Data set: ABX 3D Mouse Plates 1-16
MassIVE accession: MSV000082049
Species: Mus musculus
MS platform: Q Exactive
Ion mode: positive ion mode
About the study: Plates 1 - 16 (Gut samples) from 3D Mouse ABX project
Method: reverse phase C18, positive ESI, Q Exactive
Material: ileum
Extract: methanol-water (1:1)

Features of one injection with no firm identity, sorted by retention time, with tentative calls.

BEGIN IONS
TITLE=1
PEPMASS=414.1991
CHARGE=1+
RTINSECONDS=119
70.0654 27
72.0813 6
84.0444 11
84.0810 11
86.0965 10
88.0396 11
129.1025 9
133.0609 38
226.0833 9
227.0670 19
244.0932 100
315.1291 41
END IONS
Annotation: Ranked ion formulas (unconfirmed): C17H28N5O7+ (score 0.12, explains 100%). Small ions: 129.1025 C6H13N2O+, 88.0396 C3H6NO2+, 86.0965 C5H12N+, 84.0810 C5H10N+, 84.0444 C4H6NO+, 72.0813 C4H10N+, 70.0654 C4H8N+. Possible markers: 70.0654 (proline immonium).

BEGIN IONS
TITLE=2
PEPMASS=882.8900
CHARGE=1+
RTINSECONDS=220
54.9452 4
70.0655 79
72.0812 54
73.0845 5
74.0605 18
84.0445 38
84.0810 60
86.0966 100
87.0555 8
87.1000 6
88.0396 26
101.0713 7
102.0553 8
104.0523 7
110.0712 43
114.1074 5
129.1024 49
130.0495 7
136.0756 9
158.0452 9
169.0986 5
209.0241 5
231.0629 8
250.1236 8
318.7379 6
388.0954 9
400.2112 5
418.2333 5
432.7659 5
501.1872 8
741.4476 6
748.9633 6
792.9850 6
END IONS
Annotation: Small ions: 130.0495 C5H8NO3+, 129.1024 C6H13N2O+, 110.0712 C5H8N3+, 102.0553 C4H8NO2+, 101.0713 C4H9N2O+, 88.0396 C3H6NO2+, 87.0555 C3H7N2O+, 86.0966 C5H12N+, 84.0810 C5H10N+, 84.0445 C4H6NO+, 74.0605 C3H8NO+, 72.0812 C4H10N+, 70.0655 C4H8N+. Possible markers: 110.0712 (histidine immonium), 86.0966 (leucine or isoleucine immonium), 84.0810 (lysine or pipecolate immonium).

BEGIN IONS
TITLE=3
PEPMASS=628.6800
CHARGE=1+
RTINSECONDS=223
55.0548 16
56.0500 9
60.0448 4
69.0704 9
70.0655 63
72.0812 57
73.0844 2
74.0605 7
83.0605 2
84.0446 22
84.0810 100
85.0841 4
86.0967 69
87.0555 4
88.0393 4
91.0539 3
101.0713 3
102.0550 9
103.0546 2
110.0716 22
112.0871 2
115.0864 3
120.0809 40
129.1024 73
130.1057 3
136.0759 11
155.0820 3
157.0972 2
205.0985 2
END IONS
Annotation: Small ions: 136.0759 C8H10NO+, 129.1024 C6H13N2O+, 120.0809 C8H10N+, 102.0550 C4H8NO2+, 86.0967 C5H12N+, 84.0810 C5H10N+, 84.0446 C4H6NO+, 74.0605 C3H8NO+, 72.0812 C4H10N+, 70.0655 C4H8N+, 69.0704 C5H9+, 56.0500 C3H6N+, 55.0548 C4H7+. Possible markers: 120.0809 (phenylalanine immonium), 86.0967 (leucine or isoleucine immonium), 84.0810 (lysine or pipecolate immonium).

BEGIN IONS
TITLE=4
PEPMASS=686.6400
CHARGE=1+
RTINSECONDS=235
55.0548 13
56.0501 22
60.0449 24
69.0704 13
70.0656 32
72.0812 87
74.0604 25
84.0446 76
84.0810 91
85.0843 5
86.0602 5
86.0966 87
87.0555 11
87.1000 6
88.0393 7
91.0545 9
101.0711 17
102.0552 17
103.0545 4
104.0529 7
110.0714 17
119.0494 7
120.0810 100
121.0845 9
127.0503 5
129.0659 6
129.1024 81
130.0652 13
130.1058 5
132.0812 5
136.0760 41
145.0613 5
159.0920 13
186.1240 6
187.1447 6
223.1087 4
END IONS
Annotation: Small ions: 159.0920 C10H11N2+, 136.0760 C8H10NO+, 130.0652 C9H8N+, 129.1024 C6H13N2O+, 129.0659 C5H9N2O2+, 120.0810 C8H10N+, 110.0714 C5H8N3+, 102.0552 C4H8NO2+, 101.0711 C4H9N2O+, 91.0545 C7H7+, 88.0393 C3H6NO2+, 87.0555 C3H7N2O+, 86.0966 C5H12N+, 84.0810 C5H10N+, 84.0446 C4H6NO+, 74.0604 C3H8NO+, 72.0812 C4H10N+, 70.0656 C4H8N+, 69.0704 C5H9+, 60.0449 C2H6NO+, 56.0501 C3H6N+, 55.0548 C4H7+. Possible markers: 136.0760 (tyrosine immonium), 120.0810 (phenylalanine immonium), 110.0714 (histidine immonium).

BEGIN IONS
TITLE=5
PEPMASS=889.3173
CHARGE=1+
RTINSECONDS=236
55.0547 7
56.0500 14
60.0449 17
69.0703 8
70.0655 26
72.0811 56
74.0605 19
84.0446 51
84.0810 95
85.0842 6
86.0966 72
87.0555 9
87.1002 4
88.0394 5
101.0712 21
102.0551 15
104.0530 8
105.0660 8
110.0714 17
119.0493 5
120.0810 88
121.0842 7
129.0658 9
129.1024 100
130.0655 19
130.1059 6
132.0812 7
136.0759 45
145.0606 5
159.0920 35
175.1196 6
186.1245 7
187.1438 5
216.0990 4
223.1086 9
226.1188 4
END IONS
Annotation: Small ions: 159.0920 C10H11N2+, 136.0759 C8H10NO+, 132.0812 C9H10N+, 130.0655 C9H8N+, 129.1024 C6H13N2O+, 129.0658 C5H9N2O2+, 120.0810 C8H10N+, 110.0714 C5H8N3+, 105.0660 C3H9N2O2+, 102.0551 C4H8NO2+, 101.0712 C4H9N2O+, 88.0394 C3H6NO2+, 87.0555 C3H7N2O+, 86.0966 C5H12N+, 84.0810 C5H10N+, 84.0446 C4H6NO+, 74.0605 C3H8NO+, 72.0811 C4H10N+, 70.0655 C4H8N+, 69.0703 C5H9+, 60.0449 C2H6NO+, 56.0500 C3H6N+, 55.0547 C4H7+. Possible markers: 159.0920 (tryptophan immonium), 136.0759 (tyrosine immonium), 130.0655 (indole methylene).

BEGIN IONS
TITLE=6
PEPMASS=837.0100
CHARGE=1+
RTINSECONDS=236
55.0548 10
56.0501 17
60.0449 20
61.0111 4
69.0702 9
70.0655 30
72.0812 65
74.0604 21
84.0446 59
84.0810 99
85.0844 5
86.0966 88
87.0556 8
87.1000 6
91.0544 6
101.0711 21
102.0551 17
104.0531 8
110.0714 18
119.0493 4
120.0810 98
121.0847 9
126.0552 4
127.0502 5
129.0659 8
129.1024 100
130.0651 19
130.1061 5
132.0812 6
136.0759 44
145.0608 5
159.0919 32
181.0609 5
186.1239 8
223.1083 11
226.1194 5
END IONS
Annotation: Small ions: 159.0919 C10H11N2+, 145.0608 C5H9N2O3+, 136.0759 C8H10NO+, 132.0812 C9H10N+, 130.0651 C9H8N+, 129.1024 C6H13N2O+, 129.0659 C5H9N2O2+, 120.0810 C8H10N+, 110.0714 C5H8N3+, 102.0551 C4H8NO2+, 101.0711 C4H9N2O+, 91.0544 C7H7+, 87.0556 C3H7N2O+, 86.0966 C5H12N+, 84.0810 C5H10N+, 84.0446 C4H6NO+, 74.0604 C3H8NO+, 72.0812 C4H10N+, 70.0655 C4H8N+, 69.0702 C5H9+, 60.0449 C2H6NO+, 56.0501 C3H6N+, 55.0548 C4H7+. Possible markers: 159.0919 (tryptophan immonium), 136.0759 (tyrosine immonium), 130.0651 (indole methylene).

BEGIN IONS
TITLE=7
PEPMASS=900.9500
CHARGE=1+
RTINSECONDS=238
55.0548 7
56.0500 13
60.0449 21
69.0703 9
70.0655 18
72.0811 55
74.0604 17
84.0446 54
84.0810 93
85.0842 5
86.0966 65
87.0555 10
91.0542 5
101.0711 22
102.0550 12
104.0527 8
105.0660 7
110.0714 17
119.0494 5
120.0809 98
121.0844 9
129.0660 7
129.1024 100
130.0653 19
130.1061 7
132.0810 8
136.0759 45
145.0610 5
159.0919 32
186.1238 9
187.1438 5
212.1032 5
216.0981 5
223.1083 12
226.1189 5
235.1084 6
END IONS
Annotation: Small ions: 159.0919 C10H11N2+, 145.0610 C5H9N2O3+, 136.0759 C8H10NO+, 132.0810 C9H10N+, 130.0653 C9H8N+, 129.1024 C6H13N2O+, 129.0660 C5H9N2O2+, 120.0809 C8H10N+, 110.0714 C5H8N3+, 105.0660 C3H9N2O2+, 102.0550 C4H8NO2+, 101.0711 C4H9N2O+, 91.0542 C7H7+, 87.0555 C3H7N2O+, 86.0966 C5H12N+, 84.0810 C5H10N+, 84.0446 C4H6NO+, 74.0604 C3H8NO+, 72.0811 C4H10N+, 70.0655 C4H8N+, 69.0703 C5H9+, 60.0449 C2H6NO+, 56.0500 C3H6N+, 55.0548 C4H7+. Possible markers: 159.0919 (tryptophan immonium), 136.0759 (tyrosine immonium), 130.0653 (indole methylene).

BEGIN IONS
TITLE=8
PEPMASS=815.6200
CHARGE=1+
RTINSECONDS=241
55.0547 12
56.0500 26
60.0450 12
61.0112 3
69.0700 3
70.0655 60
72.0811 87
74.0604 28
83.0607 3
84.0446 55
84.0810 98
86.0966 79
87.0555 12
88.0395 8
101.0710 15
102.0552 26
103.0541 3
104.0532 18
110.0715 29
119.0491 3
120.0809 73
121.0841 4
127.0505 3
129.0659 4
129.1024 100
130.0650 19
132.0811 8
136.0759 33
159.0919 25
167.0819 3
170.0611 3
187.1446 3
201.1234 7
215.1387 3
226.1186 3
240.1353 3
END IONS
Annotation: Small ions: 159.0919 C10H11N2+, 136.0759 C8H10NO+, 132.0811 C9H10N+, 130.0650 C9H8N+, 129.1024 C6H13N2O+, 120.0809 C8H10N+, 102.0552 C4H8NO2+, 101.0710 C4H9N2O+, 88.0395 C3H6NO2+, 87.0555 C3H7N2O+, 86.0966 C5H12N+, 84.0810 C5H10N+, 84.0446 C4H6NO+, 74.0604 C3H8NO+, 72.0811 C4H10N+, 70.0655 C4H8N+, 60.0450 C2H6NO+, 56.0500 C3H6N+, 55.0547 C4H7+. Possible markers: 159.0919 (tryptophan immonium), 136.0759 (tyrosine immonium), 130.0650 (indole methylene).

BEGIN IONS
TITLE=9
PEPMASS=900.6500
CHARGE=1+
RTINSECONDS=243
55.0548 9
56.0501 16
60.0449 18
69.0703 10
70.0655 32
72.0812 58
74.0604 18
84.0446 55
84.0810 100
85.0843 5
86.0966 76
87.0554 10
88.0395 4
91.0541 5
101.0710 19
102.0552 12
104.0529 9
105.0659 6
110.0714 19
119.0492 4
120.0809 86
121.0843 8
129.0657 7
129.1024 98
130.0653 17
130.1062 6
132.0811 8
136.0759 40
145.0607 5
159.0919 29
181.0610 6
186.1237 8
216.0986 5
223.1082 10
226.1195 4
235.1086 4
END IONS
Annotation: Small ions: 159.0919 C10H11N2+, 145.0607 C5H9N2O3+, 136.0759 C8H10NO+, 132.0811 C9H10N+, 130.0653 C9H8N+, 129.1024 C6H13N2O+, 129.0657 C5H9N2O2+, 120.0809 C8H10N+, 110.0714 C5H8N3+, 105.0659 C3H9N2O2+, 102.0552 C4H8NO2+, 101.0710 C4H9N2O+, 87.0554 C3H7N2O+, 86.0966 C5H12N+, 84.0810 C5H10N+, 84.0446 C4H6NO+, 74.0604 C3H8NO+, 72.0812 C4H10N+, 70.0655 C4H8N+, 69.0703 C5H9+, 60.0449 C2H6NO+, 56.0501 C3H6N+, 55.0548 C4H7+. Possible markers: 159.0919 (tryptophan immonium), 136.0759 (tyrosine immonium), 130.0653 (indole methylene).

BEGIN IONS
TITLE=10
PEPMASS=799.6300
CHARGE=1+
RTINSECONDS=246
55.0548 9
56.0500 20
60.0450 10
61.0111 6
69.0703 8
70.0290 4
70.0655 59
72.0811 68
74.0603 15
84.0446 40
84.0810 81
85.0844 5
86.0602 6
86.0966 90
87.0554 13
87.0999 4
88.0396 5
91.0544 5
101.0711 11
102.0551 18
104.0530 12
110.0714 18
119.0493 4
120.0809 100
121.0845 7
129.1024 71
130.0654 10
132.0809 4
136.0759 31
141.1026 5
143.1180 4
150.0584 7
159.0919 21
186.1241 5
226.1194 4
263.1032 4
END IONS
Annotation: Small ions: 159.0919 C10H11N2+, 136.0759 C8H10NO+, 130.0654 C9H8N+, 129.1024 C6H13N2O+, 120.0809 C8H10N+, 110.0714 C5H8N3+, 102.0551 C4H8NO2+, 101.0711 C4H9N2O+, 91.0544 C7H7+, 88.0396 C3H6NO2+, 87.0554 C3H7N2O+, 86.0966 C5H12N+, 86.0602 C4H8NO+, 84.0810 C5H10N+, 84.0446 C4H6NO+, 74.0603 C3H8NO+, 72.0811 C4H10N+, 70.0655 C4H8N+, 69.0703 C5H9+, 60.0450 C2H6NO+, 56.0500 C3H6N+, 55.0548 C4H7+. Possible markers: 159.0919 (tryptophan immonium), 136.0759 (tyrosine immonium), 120.0809 (phenylalanine immonium).

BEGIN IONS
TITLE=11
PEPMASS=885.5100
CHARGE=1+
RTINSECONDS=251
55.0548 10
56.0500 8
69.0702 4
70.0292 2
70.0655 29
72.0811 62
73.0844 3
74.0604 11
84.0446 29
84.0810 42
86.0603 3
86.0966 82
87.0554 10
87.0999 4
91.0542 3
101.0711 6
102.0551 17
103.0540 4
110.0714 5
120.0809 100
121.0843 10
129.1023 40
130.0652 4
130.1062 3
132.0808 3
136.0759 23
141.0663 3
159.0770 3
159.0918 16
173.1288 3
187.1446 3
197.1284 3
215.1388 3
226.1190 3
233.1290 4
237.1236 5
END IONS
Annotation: Tentative composition C42H70N8NaO11+. Another ion of the same compound would help confirm this.
Annotated peaks: 237.1236 C12H17N2O3+ | 159.0918 C10H11N2+ | 136.0759 C8H10NO+ | 130.0652 C9H8N+ | 129.1023 C6H13N2O+ | 120.0809 C8H10N+ | 110.0714 C5H8N3+ | 103.0540 C8H7+ | 102.0551 C4H8NO2+ | 101.0711 C4H9N2O+ | 87.0554 C3H7N2O+ | 86.0966 C5H12N+ | 84.0810 C5H10N+ | 84.0446 C4H6NO+ | 74.0604 C3H8NO+ | 72.0811 C4H10N+ | 70.0655 C4H8N+ | 56.0500 C3H6N+ | 55.0548 C4H7+

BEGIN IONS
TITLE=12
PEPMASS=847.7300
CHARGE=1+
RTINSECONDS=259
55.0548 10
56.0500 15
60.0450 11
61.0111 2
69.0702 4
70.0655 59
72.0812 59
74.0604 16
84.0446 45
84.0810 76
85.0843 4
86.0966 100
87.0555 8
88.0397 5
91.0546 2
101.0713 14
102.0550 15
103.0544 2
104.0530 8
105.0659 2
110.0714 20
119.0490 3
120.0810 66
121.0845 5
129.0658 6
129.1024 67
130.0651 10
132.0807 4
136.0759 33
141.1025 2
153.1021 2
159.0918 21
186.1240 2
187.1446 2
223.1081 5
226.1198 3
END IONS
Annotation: Small ions: 159.0918 C10H11N2+, 136.0759 C8H10NO+, 130.0651 C9H8N+, 129.1024 C6H13N2O+, 129.0658 C5H9N2O2+, 120.0810 C8H10N+, 110.0714 C5H8N3+, 102.0550 C4H8NO2+, 101.0713 C4H9N2O+, 88.0397 C3H6NO2+, 87.0555 C3H7N2O+, 86.0966 C5H12N+, 84.0810 C5H10N+, 84.0446 C4H6NO+, 74.0604 C3H8NO+, 72.0812 C4H10N+, 70.0655 C4H8N+, 60.0450 C2H6NO+, 56.0500 C3H6N+, 55.0548 C4H7+. Possible markers: 159.0918 (tryptophan immonium), 136.0759 (tyrosine immonium), 120.0810 (phenylalanine immonium).

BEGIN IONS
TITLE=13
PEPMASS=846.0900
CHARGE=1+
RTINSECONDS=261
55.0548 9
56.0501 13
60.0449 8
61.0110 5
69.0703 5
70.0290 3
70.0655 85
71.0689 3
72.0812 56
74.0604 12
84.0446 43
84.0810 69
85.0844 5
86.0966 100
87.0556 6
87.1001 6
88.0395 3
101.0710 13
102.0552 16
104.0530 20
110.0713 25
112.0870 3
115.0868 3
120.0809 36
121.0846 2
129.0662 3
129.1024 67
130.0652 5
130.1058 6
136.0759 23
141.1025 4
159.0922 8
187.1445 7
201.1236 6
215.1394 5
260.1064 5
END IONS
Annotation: Small ions: 159.0922 C10H11N2+, 136.0759 C8H10NO+, 129.1024 C6H13N2O+, 120.0809 C8H10N+, 110.0713 C5H8N3+, 102.0552 C4H8NO2+, 101.0710 C4H9N2O+, 87.0556 C3H7N2O+, 86.0966 C5H12N+, 84.0810 C5H10N+, 84.0446 C4H6NO+, 74.0604 C3H8NO+, 72.0812 C4H10N+, 70.0655 C4H8N+, 60.0449 C2H6NO+, 56.0501 C3H6N+, 55.0548 C4H7+. Possible markers: 136.0759 (tyrosine immonium), 120.0809 (phenylalanine immonium), 110.0713 (histidine immonium).

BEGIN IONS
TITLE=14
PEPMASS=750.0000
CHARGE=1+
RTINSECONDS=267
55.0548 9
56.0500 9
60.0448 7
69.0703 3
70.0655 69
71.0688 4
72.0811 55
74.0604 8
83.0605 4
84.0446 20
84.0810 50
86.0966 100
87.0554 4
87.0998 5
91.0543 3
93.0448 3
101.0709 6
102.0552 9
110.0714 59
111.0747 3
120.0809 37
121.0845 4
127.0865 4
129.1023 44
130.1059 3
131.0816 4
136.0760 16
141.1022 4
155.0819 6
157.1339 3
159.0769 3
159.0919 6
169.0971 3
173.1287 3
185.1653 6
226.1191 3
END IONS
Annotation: Small ions: 159.0919 C10H11N2+, 155.0819 C7H11N2O2+, 136.0760 C8H10NO+, 129.1023 C6H13N2O+, 120.0809 C8H10N+, 110.0714 C5H8N3+, 102.0552 C4H8NO2+, 101.0709 C4H9N2O+, 86.0966 C5H12N+, 84.0810 C5H10N+, 84.0446 C4H6NO+, 74.0604 C3H8NO+, 72.0811 C4H10N+, 70.0655 C4H8N+, 60.0448 C2H6NO+, 56.0500 C3H6N+, 55.0548 C4H7+. Possible markers: 136.0760 (tyrosine immonium), 120.0809 (phenylalanine immonium), 110.0714 (histidine immonium).

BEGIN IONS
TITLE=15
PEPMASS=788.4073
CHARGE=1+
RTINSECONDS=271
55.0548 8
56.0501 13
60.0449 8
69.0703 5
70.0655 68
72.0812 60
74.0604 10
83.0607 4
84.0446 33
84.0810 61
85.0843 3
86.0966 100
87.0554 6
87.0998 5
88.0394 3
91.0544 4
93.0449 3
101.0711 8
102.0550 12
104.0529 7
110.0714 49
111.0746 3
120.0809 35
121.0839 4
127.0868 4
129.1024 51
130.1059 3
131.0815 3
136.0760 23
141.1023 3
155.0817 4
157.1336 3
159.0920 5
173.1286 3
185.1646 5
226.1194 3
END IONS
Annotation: Small ions: 136.0760 C8H10NO+, 129.1024 C6H13N2O+, 120.0809 C8H10N+, 110.0714 C5H8N3+, 102.0550 C4H8NO2+, 101.0711 C4H9N2O+, 87.0554 C3H7N2O+, 86.0966 C5H12N+, 84.0810 C5H10N+, 84.0446 C4H6NO+, 74.0604 C3H8NO+, 72.0812 C4H10N+, 70.0655 C4H8N+, 69.0703 C5H9+, 60.0449 C2H6NO+, 56.0501 C3H6N+, 55.0548 C4H7+. Possible markers: 136.0760 (tyrosine immonium), 120.0809 (phenylalanine immonium), 110.0714 (histidine immonium).
